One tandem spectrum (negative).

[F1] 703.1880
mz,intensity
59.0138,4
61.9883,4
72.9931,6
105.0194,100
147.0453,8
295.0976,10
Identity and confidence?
By mass alone: 105.0194 C3H5O4-, 72.9931 C2HO3-. Energy setting: 27.5.

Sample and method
Organism listed for the study: Euonymus alatus
Mass spectrometer: Q Exactive
Project: Reference metabolome of Euonymus alatus, several tissues, redundant spectra removed
